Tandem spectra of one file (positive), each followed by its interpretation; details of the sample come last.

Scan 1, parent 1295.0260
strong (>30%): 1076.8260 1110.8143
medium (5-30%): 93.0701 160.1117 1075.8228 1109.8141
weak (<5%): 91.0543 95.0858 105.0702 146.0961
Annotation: By mass alone: 160.1117 C11H14N+, 93.0701 C7H9+. RT 709 s.

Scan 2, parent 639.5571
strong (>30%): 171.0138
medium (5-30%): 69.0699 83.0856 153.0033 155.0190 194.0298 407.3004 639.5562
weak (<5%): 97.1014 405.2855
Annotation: By mass alone: 83.0856 C6H11+, 69.0699 C5H9+. RT 680 s.

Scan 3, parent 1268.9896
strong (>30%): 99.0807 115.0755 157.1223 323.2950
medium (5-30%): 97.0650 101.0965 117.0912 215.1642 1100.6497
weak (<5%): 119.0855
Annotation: By mass alone: 117.0912 C6H13O2+, 115.0755 C6H11O2+, 101.0965 C6H13O+, 99.0807 C6H11O+, 97.0650 C6H9O+. RT 735 s.

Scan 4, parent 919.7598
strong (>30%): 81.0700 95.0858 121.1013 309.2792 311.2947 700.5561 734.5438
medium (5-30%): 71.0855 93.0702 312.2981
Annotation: By mass alone: 95.0858 C7H11+, 93.0702 C7H9+, 81.0700 C6H9+, 71.0855 C5H11+. RT 749 s.

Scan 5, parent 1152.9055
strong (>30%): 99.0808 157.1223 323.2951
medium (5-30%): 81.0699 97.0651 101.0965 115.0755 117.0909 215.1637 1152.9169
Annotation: By mass alone: 115.0755 C6H11O2+, 101.0965 C6H13O+, 99.0808 C6H11O+, 97.0651 C6H9O+, 81.0699 C6H9+. RT 672 s.

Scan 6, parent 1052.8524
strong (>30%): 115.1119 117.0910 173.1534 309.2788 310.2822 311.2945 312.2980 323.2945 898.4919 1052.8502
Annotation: By mass alone: 115.1119 C7H15O+. RT 667 s.

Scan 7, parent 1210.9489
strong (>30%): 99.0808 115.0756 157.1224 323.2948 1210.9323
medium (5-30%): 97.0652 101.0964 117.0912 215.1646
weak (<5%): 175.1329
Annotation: By mass alone: 117.0912 C6H13O2+, 115.0756 C6H11O2+, 101.0964 C6H13O+, 99.0808 C6H11O+, 97.0652 C6H9O+. RT 772 s.

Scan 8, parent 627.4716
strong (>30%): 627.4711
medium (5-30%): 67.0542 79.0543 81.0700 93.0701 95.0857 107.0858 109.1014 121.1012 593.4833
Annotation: Losses from the precursor: H2S to 593.4833. By mass alone: 109.1014 C8H13+, 107.0858 C8H11+, 95.0857 C7H11+, 93.0701 C7H9+, 81.0700 C6H9+, 79.0543 C6H7+, 67.0542 C5H7+. Formula candidates: C42H63N2S+, score 0.09. RT 693 s.

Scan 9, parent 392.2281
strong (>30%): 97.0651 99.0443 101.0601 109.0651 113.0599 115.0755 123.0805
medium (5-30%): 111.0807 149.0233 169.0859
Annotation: Tentative composition C18H34NO8+. RT 764 s.
Assigned peaks: m/z 97.0651 C6H9O+; m/z 99.0443 C5H7O2+; m/z 101.0601 C5H9O2+; m/z 109.0651 C7H9O+; m/z 111.0807 C7H11O+; m/z 113.0599 C6H9O2+; m/z 115.0755 C6H11O2+; m/z 149.0233 C8H5O3+; m/z 169.0859 C9H13O3+

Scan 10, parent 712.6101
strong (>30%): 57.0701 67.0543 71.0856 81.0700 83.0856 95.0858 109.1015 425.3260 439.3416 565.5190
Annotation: Tentative composition C42H82NO7+. RT 786 s.
Assigned peaks: m/z 57.0701 C4H9+; m/z 67.0543 C5H7+; m/z 71.0856 C5H11+; m/z 81.0700 C6H9+; m/z 83.0856 C6H11+; m/z 95.0858 C7H11+; m/z 109.1015 C8H13+; m/z 425.3260 C25H45O5+; m/z 439.3416 C26H47O5+; m/z 565.5190 C36H69O4+ loss of C6H13NO3

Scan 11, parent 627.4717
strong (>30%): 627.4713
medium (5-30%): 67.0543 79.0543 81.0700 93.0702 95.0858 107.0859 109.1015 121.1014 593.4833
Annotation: Losses from the precursor: H2S to 593.4833. By mass alone: 109.1015 C8H13+, 107.0859 C8H11+, 95.0858 C7H11+, 93.0702 C7H9+, 81.0700 C6H9+, 79.0543 C6H7+, 67.0543 C5H7+. Formula candidates: C42H63N2S+, score 0.09. RT 758 s.

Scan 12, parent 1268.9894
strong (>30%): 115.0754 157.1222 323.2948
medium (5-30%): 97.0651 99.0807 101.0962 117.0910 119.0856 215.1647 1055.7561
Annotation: By mass alone: 119.0856 C9H11+, 101.0962 C6H13O+, 99.0807 C6H11O+, 97.0651 C6H9O+. RT 691 s.

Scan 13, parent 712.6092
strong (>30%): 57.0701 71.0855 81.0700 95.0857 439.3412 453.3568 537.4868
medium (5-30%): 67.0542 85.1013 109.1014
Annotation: Tentative composition C42H82NO7+. RT 691 s.
Assigned peaks: m/z 57.0701 C4H9+; m/z 67.0542 C5H7+; m/z 71.0855 C5H11+; m/z 81.0700 C6H9+; m/z 85.1013 C6H13+; m/z 95.0857 C7H11+; m/z 109.1014 C8H13+; m/z 439.3412 C26H47O5+; m/z 453.3568 C27H49O5+; m/z 537.4868 C34H65O4+ loss of C8H17NO3

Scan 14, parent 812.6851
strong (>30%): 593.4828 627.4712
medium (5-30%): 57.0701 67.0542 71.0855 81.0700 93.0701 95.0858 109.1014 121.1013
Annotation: By mass alone: 109.1014 C8H13+, 95.0858 C7H11+, 93.0701 C7H9+, 81.0700 C6H9+, 71.0855 C5H11+, 67.0542 C5H7+, 57.0701 C4H9+. RT 666 s.

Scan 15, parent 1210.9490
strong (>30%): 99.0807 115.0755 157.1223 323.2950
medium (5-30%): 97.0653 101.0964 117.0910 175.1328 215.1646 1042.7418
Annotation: By mass alone: 115.0755 C6H11O2+, 101.0964 C6H13O+, 99.0807 C6H11O+, 97.0653 C6H9O+. RT 720 s.

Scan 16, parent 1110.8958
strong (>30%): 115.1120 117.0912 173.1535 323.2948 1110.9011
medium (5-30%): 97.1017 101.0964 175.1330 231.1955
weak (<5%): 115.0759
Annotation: By mass alone: 117.0912 C6H13O2+, 115.1120 C7H15O+, 101.0964 C6H13O+, 97.1017 C7H13+. RT 770 s.

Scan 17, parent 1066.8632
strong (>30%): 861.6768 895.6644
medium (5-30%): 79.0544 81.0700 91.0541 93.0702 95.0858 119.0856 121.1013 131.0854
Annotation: By mass alone: 131.0854 C10H11+, 119.0856 C9H11+, 95.0858 C7H11+, 93.0702 C7H9+, 91.0541 C7H7+, 81.0700 C6H9+, 79.0544 C6H7+. RT 755 s.

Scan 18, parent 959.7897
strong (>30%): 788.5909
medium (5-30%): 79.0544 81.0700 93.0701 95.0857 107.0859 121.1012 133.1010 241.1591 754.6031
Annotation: By mass alone: 133.1010 C10H13+, 107.0859 C8H11+, 95.0857 C7H11+, 93.0701 C7H9+, 81.0700 C6H9+, 79.0544 C6H7+. RT 759 s.

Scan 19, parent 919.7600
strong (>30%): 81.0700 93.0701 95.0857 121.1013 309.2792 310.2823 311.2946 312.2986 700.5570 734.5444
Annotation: By mass alone: 95.0857 C7H11+, 93.0701 C7H9+, 81.0700 C6H9+. RT 771 s.

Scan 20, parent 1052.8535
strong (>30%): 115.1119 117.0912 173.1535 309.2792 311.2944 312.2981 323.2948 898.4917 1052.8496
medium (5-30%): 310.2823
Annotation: By mass alone: 117.0912 C6H13O2+, 115.1119 C7H15O+. RT 720 s.

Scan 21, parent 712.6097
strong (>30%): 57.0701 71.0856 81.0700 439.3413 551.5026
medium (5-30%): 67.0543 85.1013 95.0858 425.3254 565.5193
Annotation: Tentative composition C42H82NO7+. RT 760 s.
Assigned peaks: m/z 57.0701 C4H9+; m/z 67.0543 C5H7+; m/z 71.0856 C5H11+; m/z 81.0700 C6H9+; m/z 85.1013 C6H13+; m/z 95.0858 C7H11+; m/z 425.3254 C25H45O5+; m/z 439.3413 C26H47O5+; m/z 551.5026 C35H67O4+ loss of C7H15NO3; m/z 565.5193 C36H69O4+ loss of C6H13NO3

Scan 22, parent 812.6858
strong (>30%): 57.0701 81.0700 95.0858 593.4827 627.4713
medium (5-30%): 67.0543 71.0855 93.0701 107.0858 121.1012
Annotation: By mass alone: 107.0858 C8H11+, 95.0858 C7H11+, 93.0701 C7H9+, 81.0700 C6H9+, 71.0855 C5H11+, 67.0543 C5H7+, 57.0701 C4H9+. RT 781 s.

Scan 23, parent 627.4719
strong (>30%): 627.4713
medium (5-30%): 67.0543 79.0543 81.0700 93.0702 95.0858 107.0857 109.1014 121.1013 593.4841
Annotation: Losses from the precursor: H2S to 593.4841. By mass alone: 109.1014 C8H13+, 107.0857 C8H11+, 95.0858 C7H11+, 93.0702 C7H9+, 81.0700 C6H9+, 79.0543 C6H7+, 67.0543 C5H7+. RT 778 s.

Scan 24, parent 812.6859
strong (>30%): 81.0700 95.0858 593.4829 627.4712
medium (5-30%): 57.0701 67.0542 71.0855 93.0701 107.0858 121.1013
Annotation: By mass alone: 107.0858 C8H11+, 95.0858 C7H11+, 93.0701 C7H9+, 81.0700 C6H9+, 71.0855 C5H11+, 67.0542 C5H7+, 57.0701 C4H9+. RT 755 s.

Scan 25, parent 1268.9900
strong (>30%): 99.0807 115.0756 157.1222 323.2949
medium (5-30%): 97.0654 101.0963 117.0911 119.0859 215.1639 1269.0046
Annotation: By mass alone: 119.0859 C9H11+, 117.0911 C6H13O2+, 115.0756 C6H11O2+, 101.0963 C6H13O+, 99.0807 C6H11O+, 97.0654 C6H9O+. RT 768 s.

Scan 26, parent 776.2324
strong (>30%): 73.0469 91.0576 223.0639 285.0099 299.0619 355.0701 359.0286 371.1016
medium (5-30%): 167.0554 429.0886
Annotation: No annotation. RT 748 s.

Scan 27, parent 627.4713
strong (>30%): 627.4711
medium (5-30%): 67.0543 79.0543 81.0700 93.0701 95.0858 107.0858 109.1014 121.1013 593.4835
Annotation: Losses from the precursor: H2S to 593.4835. By mass alone: 109.1014 C8H13+, 107.0858 C8H11+, 95.0858 C7H11+, 93.0701 C7H9+, 81.0700 C6H9+, 79.0543 C6H7+, 67.0543 C5H7+. Formula candidates: C42H63N2S+, score 0.08. RT 668 s.

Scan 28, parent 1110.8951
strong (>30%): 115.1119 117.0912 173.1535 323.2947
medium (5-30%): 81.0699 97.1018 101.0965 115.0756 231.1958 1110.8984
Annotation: By mass alone: 117.0912 C6H13O2+, 115.1119 C7H15O+, 115.0756 C6H11O2+, 101.0965 C6H13O+, 97.1018 C7H13+, 81.0699 C6H9+. RT 677 s.

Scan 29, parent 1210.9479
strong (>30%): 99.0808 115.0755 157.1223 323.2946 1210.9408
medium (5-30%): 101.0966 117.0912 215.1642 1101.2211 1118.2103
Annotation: By mass alone: 117.0912 C6H13O2+, 115.0755 C6H11O2+, 101.0966 C6H13O+, 99.0808 C6H11O+. RT 681 s.

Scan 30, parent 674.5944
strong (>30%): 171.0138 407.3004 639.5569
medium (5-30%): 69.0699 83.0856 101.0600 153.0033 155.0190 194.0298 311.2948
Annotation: Losses from the precursor: H2O + NH3 to 639.5569. By mass alone: 101.0600 C5H9O2+, 83.0856 C6H11+, 69.0699 C5H9+. RT 700 s.

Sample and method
Source given for the study: environmental samples
Acquired on: Q Exactive
Study design: An inter-laboratory comparison of LC-MS/MS analysis of a surface dissolved organic matter (DOM) sample from a pier seawater collection, extracted by solid phase extraction. The runs compare different sample amounts or elution preparations of the same DOM extract.
Preparation in this study: Seawater (200 L) filtered, acidified, solid phase extracted (PPL), eluted; analysed by LC-MS/MS in positive mode, data-dependent acquisition, Q Exactive.
Sample metadata: method: positive mode, MS2 DDA, Q Exactive; material: surface seawater dissolved organic matter; extract: solid phase extraction (PPL); setting: pier surface seawater
Title: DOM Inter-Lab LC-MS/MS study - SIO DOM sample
Keywords: DOM, LC-MS/MS, Inter-Lab comparison
